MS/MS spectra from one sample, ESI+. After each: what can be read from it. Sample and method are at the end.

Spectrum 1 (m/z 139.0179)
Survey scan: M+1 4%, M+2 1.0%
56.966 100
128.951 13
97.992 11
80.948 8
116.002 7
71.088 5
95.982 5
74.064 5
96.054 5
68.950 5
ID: Reads as inorganic or metal-containing ion. This scan alone may not settle the call. (p = 0.78). Eluted at 867 s. CE 20.

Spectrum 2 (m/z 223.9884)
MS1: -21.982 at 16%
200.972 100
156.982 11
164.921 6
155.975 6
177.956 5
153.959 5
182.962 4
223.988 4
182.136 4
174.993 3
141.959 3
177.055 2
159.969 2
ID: Reads as inorganic or metal-containing ion. (p = 0.80). Eluted at 868 s. CE 20.

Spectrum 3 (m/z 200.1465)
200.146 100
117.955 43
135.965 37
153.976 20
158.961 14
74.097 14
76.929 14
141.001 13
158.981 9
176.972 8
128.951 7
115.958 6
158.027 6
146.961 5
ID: Formula: undetermined. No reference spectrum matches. The spectrum may be mixed. Eluted at 868 s. CE 20.

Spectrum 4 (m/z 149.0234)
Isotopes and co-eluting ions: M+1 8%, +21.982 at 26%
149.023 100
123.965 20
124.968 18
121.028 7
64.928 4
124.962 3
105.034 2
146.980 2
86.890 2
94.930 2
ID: Ion formula probably C8H5O3+. Eluted at 869 s. CE 20.

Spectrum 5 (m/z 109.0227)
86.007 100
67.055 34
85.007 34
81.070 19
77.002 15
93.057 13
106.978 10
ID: Formula: undetermined. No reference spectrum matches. The spectrum may be mixed. Eluted at 869 s. CE 20.

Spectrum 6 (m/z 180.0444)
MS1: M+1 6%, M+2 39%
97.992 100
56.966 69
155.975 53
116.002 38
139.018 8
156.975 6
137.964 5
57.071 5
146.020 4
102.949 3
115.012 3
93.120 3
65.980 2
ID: Reads as calcium adduct ion (CaC6H10N3O+). This scan alone may not settle the call. (p = 0.88). Eluted at 870 s. CE 20.

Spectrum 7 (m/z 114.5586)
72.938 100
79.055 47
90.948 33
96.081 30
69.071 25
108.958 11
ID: Formula: undetermined. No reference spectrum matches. The spectrum may be mixed. Eluted at 870 s. CE 20.

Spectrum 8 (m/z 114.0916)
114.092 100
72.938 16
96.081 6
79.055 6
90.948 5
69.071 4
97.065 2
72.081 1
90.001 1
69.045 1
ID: Ion C6H12NO+, likely [M+H]+ of C6H11NO; structure open. The spectrum may be mixed. Eluted at 872 s. CE 20.

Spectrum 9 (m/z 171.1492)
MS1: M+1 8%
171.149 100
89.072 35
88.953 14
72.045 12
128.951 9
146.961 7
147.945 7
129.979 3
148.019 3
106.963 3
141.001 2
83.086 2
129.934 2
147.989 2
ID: Ion C9H19N2O+, likely [M+H]+ of C9H18N2O; structure open. This scan alone may not settle the call. (p = 0.75). Eluted at 873 s. CE 20.
Fragment ions: m/z 171.149 precursor | m/z 89.072 C3H9N2O+ loss of C6H10 | m/z 83.086 C6H11+ loss of C3H8N2O | m/z 72.045 C3H6NO+ loss of C6H13N

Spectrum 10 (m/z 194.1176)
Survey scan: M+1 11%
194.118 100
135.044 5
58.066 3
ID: Tentatively (4-carboxyphenyl)methyl-trimethylazanium, C[N+](C)(C)Cc1ccc(C(=O)O)cc1 (C11H16NO2, [M]+). (p = 0.58). Eluted at 873 s. CE 20.
Fragment ions: m/z 194.118 precursor | m/z 135.044 C8H7O2+ loss of C3H9N | m/z 58.066 C3H8N+
Ranked candidates for C11H16NO2 [M]+: 0.58 (4-carboxyphenyl)methyl-trimethylazanium, C[N+](C)(C)Cc1ccc(C(=O)O)cc1 | 0.06 (3-carboxyphenyl)methyl-trimethylazanium, C[N+](C)(C)Cc1cccc(C(=O)O)c1 | 0.36 none of these

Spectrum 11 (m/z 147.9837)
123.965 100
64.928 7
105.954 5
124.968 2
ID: Reads as inorganic or metal-containing ion. (p = 0.80). Eluted at 874 s. CE 20.

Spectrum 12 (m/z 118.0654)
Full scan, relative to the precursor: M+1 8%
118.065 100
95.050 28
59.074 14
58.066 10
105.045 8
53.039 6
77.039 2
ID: Ion formula probably C8H8N+. Eluted at 875 s. CE 20.

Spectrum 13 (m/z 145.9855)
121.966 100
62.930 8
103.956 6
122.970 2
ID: Reads as inorganic or metal-containing ion. (p = 0.80). Eluted at 875 s. CE 20.

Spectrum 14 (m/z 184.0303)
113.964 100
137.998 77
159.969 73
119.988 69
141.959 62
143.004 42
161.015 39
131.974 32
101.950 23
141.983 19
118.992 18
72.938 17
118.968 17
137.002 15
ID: Reads as inorganic or metal-containing ion. (p = 0.80). Eluted at 876 s. CE 20.

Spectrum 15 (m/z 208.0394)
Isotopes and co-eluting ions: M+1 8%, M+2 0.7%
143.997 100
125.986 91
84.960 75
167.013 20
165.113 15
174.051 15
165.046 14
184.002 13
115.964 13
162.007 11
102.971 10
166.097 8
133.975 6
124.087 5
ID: Reads as calcium adduct ion (CaC7H10N3O2+). This scan alone may not settle the call. (p = 0.79). Eluted at 879 s. CE 20.

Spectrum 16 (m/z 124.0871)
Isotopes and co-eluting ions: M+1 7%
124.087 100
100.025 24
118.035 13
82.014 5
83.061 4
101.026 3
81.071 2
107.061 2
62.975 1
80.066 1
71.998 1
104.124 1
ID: Composition C6H10N3+; not identified further. Eluted at 881 s. CE 20.

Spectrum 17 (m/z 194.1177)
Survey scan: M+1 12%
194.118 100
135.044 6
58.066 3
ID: Tentatively (4-carboxyphenyl)methyl-trimethylazanium, C[N+](C)(C)Cc1ccc(C(=O)O)cc1 (C11H16NO2, [M]+). (p = 0.58). Eluted at 883 s. CE 20.
Fragment ions: m/z 194.118 precursor | m/z 135.044 C8H7O2+ loss of C3H9N | m/z 58.066 C3H8N+
Ranked candidates for C11H16NO2 [M]+: 0.58 (4-carboxyphenyl)methyl-trimethylazanium, C[N+](C)(C)Cc1ccc(C(=O)O)cc1 | 0.06 (3-carboxyphenyl)methyl-trimethylazanium, C[N+](C)(C)Cc1cccc(C(=O)O)c1 | 0.36 none of these

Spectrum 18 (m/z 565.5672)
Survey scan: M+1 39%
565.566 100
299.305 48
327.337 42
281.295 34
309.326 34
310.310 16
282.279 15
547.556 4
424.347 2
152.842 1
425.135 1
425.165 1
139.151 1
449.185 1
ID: Likely N-[2-(hexadecanoylamino)ethyl]octadecanamide, CCCCCCCCCCCCCCCCCC(=O)NCCNC(=O)CCCCCCCCCCCCCCC or a close isomer (C36H72N2O2, [M+H]+). (p = 0.70). Eluted at 886 s. CE 20.
Fragment ions: m/z 565.566 precursor | m/z 547.556 C36H71N2O+ loss of H2O | m/z 309.326 C20H41N2+ | m/z 299.305 C18H39N2O+ | m/z 281.295 C18H37N2+
Ranked candidates for C36H72N2O2 [M+H]+: 0.70 N-[2-(hexadecanoylamino)ethyl]octadecanamide, CCCCCCCCCCCCCCCCCC(=O)NCCNC(=O)CCCCCCCCCCCCCCC | 0.30 none of these

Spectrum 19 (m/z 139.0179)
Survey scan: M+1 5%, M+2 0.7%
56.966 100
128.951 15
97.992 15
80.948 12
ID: Reads as inorganic or metal-containing ion. (p = 0.65). Eluted at 888 s. CE 20.

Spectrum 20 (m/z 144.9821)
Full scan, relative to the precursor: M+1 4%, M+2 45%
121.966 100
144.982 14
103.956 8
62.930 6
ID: Reads as inorganic or metal-containing ion. (p = 0.80). Eluted at 889 s. CE 20.

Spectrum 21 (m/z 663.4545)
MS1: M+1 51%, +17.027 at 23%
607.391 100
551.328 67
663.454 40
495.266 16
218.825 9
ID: [M+H]+ of C42H63O4P, probably Tris(2,4-di-tert-butylphenyl)phosphate, CC(C)(C)c1ccc(OP(=O)(Oc2ccc(C(C)(C)C)cc2C(C)(C)C)Oc2ccc(C(C)(C)C)cc2C(C)(C)C)c(C(C)(C)C)c1. Likely class: Organic phosphoric acids and derivatives. (p = 0.77). Eluted at 893 s. CE 20.
Fragment ions: m/z 663.454 precursor | m/z 607.391 C38H56O4P+ loss of C4H8 | m/z 551.328 C34H48O4P+ | m/z 495.266 C30H40O4P+
Ranked candidates for C42H63O4P [M+H]+: 0.77 Tris(2,4-di-tert-butylphenyl)phosphate, CC(C)(C)c1ccc(OP(=O)(Oc2ccc(C(C)(C)C)cc2C(C)(C)C)Oc2ccc(C(C)(C)C)cc2C(C)(C)C)c(C(C)(C)C)c1 | 0.23 none of these

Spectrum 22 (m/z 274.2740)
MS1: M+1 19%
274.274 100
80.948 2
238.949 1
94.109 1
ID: Ion formula probably C16H36NO2+. Eluted at 894 s. CE 20.

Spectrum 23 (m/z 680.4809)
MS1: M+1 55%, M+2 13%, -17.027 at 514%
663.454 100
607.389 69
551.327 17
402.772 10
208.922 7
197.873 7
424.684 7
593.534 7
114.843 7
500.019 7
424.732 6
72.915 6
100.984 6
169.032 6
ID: Ion C42H67NO4P+, likely [M+NH4]+ of C42H63O4P; structure open. Likely class: Organic phosphoric acids and derivatives. This scan alone may not settle the call. (p = 0.77). Eluted at 894 s. CE 20.
Fragment ions: m/z 663.454 C42H64O4P+ loss of NH3
Ranked candidates for C42H63O4P [M+NH4]+: 0.18 Tris(2,4-di-tert-butylphenyl)phosphate, CC(C)(C)c1ccc(OP(=O)(Oc2ccc(C(C)(C)C)cc2C(C)(C)C)Oc2ccc(C(C)(C)C)cc2C(C)(C)C)c(C(C)(C)C)c1 | 0.03 tris[2-(2,4,4-trimethylpentan-2-yl)phenyl] phosphate, CC(C)(C)CC(C)(C)c1ccccc1OP(=O)(Oc1ccccc1C(C)(C)CC(C)(C)C)Oc1ccccc1C(C)(C)CC(C)(C)C | 0.79 none of these

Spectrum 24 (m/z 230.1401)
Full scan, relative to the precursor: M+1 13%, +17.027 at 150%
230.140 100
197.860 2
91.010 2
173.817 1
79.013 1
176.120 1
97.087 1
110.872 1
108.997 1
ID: Composition C12H16N5+; not identified further. This scan alone may not settle the call. Eluted at 898 s. CE 20.

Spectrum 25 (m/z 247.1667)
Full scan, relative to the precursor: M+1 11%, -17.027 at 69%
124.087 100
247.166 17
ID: Composition C12H19N6+; not identified further. This scan alone may not settle the call. (p = 0.95). Eluted at 898 s. CE 20.
Fragment ions: m/z 247.166 precursor | m/z 124.087 C6H10N3+

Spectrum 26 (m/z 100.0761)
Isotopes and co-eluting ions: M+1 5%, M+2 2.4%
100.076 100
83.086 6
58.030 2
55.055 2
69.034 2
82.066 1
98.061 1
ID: Ion formula probably C5H10NO+. (p = 0.88). Eluted at 901 s. CE 20.
Fragment ions: m/z 100.076 precursor | m/z 82.066 C5H8N+ loss of H2O | m/z 69.034 C4H5O+ loss of CH5N | m/z 58.030 C2H4NO+ loss of C3H6 | m/z 55.055 C4H7+ loss of CH3NO
Ranked candidates for C5H9NO [M+H]+: 0.10 alpha-Valerolactam, CCCC1NC1=O | 0.90 none of these

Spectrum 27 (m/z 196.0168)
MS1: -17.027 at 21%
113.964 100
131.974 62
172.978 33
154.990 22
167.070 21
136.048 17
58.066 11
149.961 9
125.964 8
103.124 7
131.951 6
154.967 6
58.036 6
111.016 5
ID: Reads as inorganic or metal-containing ion. (p = 0.80). Eluted at 903 s. CE 20.

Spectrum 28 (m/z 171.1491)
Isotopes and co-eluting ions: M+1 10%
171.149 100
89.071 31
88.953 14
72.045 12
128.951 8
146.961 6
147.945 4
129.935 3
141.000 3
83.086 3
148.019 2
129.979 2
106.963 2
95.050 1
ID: Ion C9H19N2O+, likely [M+H]+ of C9H18N2O; structure open. This scan alone may not settle the call. (p = 0.84). Eluted at 904 s. CE 20.
Fragment ions: m/z 171.149 precursor | m/z 89.071 C3H9N2O+ loss of C6H10 | m/z 83.086 C6H11+ loss of C3H8N2O | m/z 72.045 C3H6NO+ loss of C6H13N
Ranked candidates for C9H18N2O [M+H]+: 0.32 3-Cyclohexyl-1,1-dimethylurea, CN(C)C(=O)NC1CCCCC1 | 0.68 none of these

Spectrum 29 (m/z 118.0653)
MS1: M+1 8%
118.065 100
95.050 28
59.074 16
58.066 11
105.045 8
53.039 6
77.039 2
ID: Composition C8H8N+; not identified further. Eluted at 906 s. CE 20.

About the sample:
MS platform: Thermo Q Exactive HF hybrid Orbitrap
Sample: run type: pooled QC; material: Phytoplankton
Title: Kīlauea lava fuels phytoplankton bloom in the North Pacific Ocean - study of particulate metabolites
